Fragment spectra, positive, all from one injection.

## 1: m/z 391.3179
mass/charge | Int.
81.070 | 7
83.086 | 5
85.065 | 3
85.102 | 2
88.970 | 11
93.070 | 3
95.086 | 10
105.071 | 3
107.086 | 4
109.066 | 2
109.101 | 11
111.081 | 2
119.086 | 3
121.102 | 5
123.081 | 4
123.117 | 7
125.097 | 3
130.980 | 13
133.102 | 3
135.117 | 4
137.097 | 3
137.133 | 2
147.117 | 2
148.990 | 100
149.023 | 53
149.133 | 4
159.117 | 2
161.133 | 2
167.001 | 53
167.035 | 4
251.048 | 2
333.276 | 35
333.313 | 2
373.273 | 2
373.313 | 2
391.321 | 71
Low-mass fragments fit 123.117 C9H15+, 109.101 C8H13+, 95.086 C7H11+, 81.070 C6H9+. Eluted at 10.9 min.

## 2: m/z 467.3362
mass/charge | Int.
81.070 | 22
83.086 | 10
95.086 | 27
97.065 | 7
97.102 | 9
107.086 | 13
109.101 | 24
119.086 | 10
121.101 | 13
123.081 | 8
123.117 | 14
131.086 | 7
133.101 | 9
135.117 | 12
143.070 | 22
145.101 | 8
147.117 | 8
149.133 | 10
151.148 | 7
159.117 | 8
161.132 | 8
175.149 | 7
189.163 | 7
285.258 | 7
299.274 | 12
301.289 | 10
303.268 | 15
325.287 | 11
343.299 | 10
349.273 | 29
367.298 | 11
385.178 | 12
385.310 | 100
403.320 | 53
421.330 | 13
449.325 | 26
Ion formula probably C27H47O6+. (p = 0.89). Eluted at 11.0 min.
Assigned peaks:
- m/z 403.320 C26H43O3+
- m/z 385.310 C26H41O2+
- m/z 303.268 C21H35O+
- m/z 301.289 C22H37+
- m/z 299.274 C22H35+
- m/z 285.258 C21H33+
- m/z 175.149 C13H19+
- m/z 161.132 C12H17+
- m/z 159.117 C12H15+
- m/z 151.148 C11H19+
- m/z 149.133 C11H17+
- m/z 147.117 C11H15+
- m/z 145.101 C11H13+
- m/z 143.070 C7H11O3+
- m/z 135.117 C10H15+
- m/z 133.101 C10H13+
- m/z 131.086 C10H11+
- m/z 123.117 C9H15+
- m/z 121.101 C9H13+
- m/z 119.086 C9H11+
- m/z 109.101 C8H13+
- m/z 107.086 C8H11+
- m/z 97.102 C7H13+
- m/z 97.065 C6H9O+
- m/z 95.086 C7H11+
- m/z 83.086 C6H11+
- m/z 81.070 C6H9+

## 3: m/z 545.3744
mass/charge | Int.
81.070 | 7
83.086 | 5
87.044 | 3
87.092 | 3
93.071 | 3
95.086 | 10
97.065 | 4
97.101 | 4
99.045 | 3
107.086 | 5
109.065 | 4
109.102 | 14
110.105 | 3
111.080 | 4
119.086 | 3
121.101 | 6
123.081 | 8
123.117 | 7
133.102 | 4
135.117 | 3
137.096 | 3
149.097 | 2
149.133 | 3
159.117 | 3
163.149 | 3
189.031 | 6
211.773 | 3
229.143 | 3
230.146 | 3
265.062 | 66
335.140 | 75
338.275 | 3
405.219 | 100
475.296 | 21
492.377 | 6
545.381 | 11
C33H54O4P+; most likely C33H53O4P as [M+H]+. No structure assigned. (p = 0.80). Eluted at 11.0 min.
Assigned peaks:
- m/z 545.381 C33H54O4P+ precursor
- m/z 405.219 C23H34O4P+
- m/z 335.140 C18H24O4P+
- m/z 189.031 C7H10O4P+
- m/z 123.117 C9H15+
- m/z 121.101 C9H13+
- m/z 109.102 C8H13+
- m/z 107.086 C8H11+
- m/z 97.101 C7H13+
- m/z 97.065 C6H9O+
- m/z 95.086 C7H11+
- m/z 83.086 C6H11+
- m/z 81.070 C6H9+
Chance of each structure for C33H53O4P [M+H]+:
- CCC(C)(C)c1ccc(OP(=O)(OC)Oc2ccc(C(C)(C)CC)cc2C(C)(C)CC)c(C(C)(C)CC)c1 (in silico) 0.17
- not listed 0.83

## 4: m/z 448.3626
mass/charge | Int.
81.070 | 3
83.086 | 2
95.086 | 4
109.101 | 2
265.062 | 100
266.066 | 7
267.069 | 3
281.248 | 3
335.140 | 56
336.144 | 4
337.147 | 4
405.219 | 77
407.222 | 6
Ion formula probably C24H50NO6+. This ion alone may not settle the call. Much of the strong signal is not assigned to this ion. Eluted at 11.1 min.

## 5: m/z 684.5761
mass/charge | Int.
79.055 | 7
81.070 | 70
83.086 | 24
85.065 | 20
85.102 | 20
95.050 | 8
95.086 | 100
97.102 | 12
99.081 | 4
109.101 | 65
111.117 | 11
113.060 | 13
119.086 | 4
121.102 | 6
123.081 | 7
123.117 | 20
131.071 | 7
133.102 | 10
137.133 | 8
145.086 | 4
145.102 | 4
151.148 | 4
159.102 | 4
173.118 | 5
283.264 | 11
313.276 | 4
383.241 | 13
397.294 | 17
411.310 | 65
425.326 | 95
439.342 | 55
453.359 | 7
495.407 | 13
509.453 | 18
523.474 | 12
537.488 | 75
Ion formula probably C40H78NO7+. Eluted at 11.2 min.
Assigned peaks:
- m/z 537.488 C34H65O4+
- m/z 523.474 C33H63O4+
- m/z 495.407 C30H55O5+
- m/z 453.359 C27H49O5+
- m/z 439.342 C26H47O5+
- m/z 425.326 C25H45O5+
- m/z 411.310 C24H43O5+
- m/z 283.264 C18H35O2+
- m/z 173.118 C9H17O3+
- m/z 159.102 C8H15O3+
- m/z 151.148 C11H19+
- m/z 145.102 C11H13+
- m/z 137.133 C10H17+
- m/z 133.102 C10H13+
- m/z 131.071 C6H11O3+
- m/z 123.117 C9H15+
- m/z 121.102 C9H13+
- m/z 113.060 C6H9O2+
- m/z 111.117 C8H15+
- m/z 109.101 C8H13+
- m/z 99.081 C6H11O+
- m/z 97.102 C7H13+
- m/z 95.086 C7H11+
- m/z 95.050 C6H7O+
- m/z 85.102 C6H13+
- m/z 85.065 C5H9O+
- m/z 83.086 C6H11+
- m/z 81.070 C6H9+
- m/z 79.055 C6H7+

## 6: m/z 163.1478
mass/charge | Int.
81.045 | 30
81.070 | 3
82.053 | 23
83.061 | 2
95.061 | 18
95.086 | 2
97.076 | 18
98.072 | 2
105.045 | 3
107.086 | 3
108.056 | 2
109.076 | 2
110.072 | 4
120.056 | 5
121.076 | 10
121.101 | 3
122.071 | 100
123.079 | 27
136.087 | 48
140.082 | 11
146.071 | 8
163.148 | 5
Ion formula probably C12H19+. This ion alone may not settle the call. Much of the strong signal is not assigned to this ion. Eluted at 11.4 min.

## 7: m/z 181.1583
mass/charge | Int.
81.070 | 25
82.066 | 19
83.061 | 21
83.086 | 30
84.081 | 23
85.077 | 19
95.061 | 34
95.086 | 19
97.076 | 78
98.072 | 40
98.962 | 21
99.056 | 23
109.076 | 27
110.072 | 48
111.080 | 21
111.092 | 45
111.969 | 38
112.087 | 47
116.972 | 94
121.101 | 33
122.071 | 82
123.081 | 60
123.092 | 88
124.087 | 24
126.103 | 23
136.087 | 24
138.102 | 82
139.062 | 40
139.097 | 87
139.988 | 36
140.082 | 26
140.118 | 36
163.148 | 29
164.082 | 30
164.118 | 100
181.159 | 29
Precursor loses H2O to 163.148. Low-mass fragments fit 140.118 C7H14N3+, 126.103 C6H12N3+, 121.101 C9H13+, 112.087 C5H10N3+, 111.092 C6H11N2+, 110.072 C5H8N3+, 109.076 C6H9N2+, 95.086 C7H11+, 83.086 C6H11+, 81.070 C6H9+. Eluted at 11.4 min.

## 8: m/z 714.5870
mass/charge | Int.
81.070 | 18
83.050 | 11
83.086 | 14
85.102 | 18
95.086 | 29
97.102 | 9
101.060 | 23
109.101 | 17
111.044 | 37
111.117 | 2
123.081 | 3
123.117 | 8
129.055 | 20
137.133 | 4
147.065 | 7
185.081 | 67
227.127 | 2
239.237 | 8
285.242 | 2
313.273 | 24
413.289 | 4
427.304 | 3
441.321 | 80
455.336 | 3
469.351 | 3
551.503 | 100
Ion formula probably C41H80NO8+. Eluted at 11.9 min.
Assigned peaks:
- m/z 551.503 C35H67O4+
- m/z 441.321 C25H45O6+
- m/z 313.273 C19H37O3+
- m/z 239.237 C16H31O+
- m/z 185.081 C9H13O4+
- m/z 147.065 C6H11O4+
- m/z 129.055 C6H9O3+
- m/z 123.117 C9H15+
- m/z 111.044 C6H7O2+
- m/z 109.101 C8H13+
- m/z 101.060 C5H9O2+
- m/z 97.102 C7H13+
- m/z 95.086 C7H11+
- m/z 85.102 C6H13+
- m/z 83.086 C6H11+
- m/z 83.050 C5H7O+
- m/z 81.070 C6H9+

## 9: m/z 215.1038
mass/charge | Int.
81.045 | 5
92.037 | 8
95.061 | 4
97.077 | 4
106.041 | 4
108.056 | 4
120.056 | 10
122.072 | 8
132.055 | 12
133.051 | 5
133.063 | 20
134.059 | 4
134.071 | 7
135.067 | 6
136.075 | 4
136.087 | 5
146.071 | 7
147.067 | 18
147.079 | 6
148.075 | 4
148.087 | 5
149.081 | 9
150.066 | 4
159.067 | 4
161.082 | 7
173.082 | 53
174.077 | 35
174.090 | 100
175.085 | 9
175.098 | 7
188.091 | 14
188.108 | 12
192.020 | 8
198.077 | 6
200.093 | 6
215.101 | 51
Low-mass fragments fit 147.067 C7H7N4+, 146.071 C8H8N3+, 136.087 C7H10N3+, 135.067 C6H7N4+, 134.071 C7H8N3+, 133.051 C6H5N4+, 132.055 C7H6N3+, 122.072 C6H8N3+, 120.056 C6H6N3+, 81.045 C4H5N2+. Eluted at 12.9 min.

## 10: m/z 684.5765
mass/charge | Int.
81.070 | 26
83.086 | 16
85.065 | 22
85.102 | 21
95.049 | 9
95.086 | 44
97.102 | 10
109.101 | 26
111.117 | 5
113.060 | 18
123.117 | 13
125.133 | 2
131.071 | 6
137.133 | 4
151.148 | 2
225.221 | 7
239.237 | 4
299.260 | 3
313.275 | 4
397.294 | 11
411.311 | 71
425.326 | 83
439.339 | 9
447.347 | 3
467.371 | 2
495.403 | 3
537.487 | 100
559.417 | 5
Ion formula probably C40H78NO7+. Eluted at 13.0 min.
Assigned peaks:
- m/z 537.487 C34H65O4+
- m/z 425.326 C25H45O5+
- m/z 411.311 C24H43O5+
- m/z 397.294 C23H41O5+
- m/z 313.275 C19H37O3+
- m/z 137.133 C10H17+
- m/z 131.071 C6H11O3+
- m/z 123.117 C9H15+
- m/z 113.060 C6H9O2+
- m/z 111.117 C8H15+
- m/z 109.101 C8H13+
- m/z 97.102 C7H13+
- m/z 95.086 C7H11+
- m/z 95.049 C6H7O+
- m/z 85.102 C6H13+
- m/z 85.065 C5H9O+
- m/z 83.086 C6H11+
- m/z 81.070 C6H9+

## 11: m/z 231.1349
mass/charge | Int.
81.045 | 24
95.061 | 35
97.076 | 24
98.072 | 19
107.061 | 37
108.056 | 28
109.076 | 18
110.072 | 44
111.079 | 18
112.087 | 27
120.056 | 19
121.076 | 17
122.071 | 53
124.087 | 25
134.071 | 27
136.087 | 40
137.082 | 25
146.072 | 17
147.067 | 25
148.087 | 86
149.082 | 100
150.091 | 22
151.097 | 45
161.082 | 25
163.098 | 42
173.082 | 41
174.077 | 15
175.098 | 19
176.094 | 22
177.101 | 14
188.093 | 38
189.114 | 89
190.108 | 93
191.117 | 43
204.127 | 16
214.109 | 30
Precursor loses NH3 to 214.109. Low-mass fragments fit 173.082 C9H9N4+, 163.098 C8H11N4+, 151.097 C6H15O4+, 147.067 C7H7N4+, 146.072 C8H8N3+, 137.082 C6H9N4+, 136.087 C7H10N3+, 134.071 C7H8N3+, 124.087 C6H10N3+, 122.071 C6H8N3+, 120.056 C6H6N3+, 110.072 C5H8N3+, 109.076 C6H9N2+, 108.056 C5H6N3+, 98.072 C4H8N3+, 97.076 C5H9N2+, 95.061 C5H7N2+, 81.045 C4H5N2+. Eluted at 13.0 min.

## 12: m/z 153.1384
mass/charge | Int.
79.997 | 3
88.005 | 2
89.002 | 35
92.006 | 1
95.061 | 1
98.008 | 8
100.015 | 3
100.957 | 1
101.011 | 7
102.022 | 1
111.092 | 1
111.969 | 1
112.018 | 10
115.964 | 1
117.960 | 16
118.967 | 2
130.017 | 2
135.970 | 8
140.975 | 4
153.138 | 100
Ion formula probably C9H17N2+. The call may need more than this one scan. Eluted at 13.1 min.

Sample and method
Mass spectrometer: Q Exactive
Study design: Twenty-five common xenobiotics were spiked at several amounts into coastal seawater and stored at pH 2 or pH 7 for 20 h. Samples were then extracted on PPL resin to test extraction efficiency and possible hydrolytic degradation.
Run type: blank
Project: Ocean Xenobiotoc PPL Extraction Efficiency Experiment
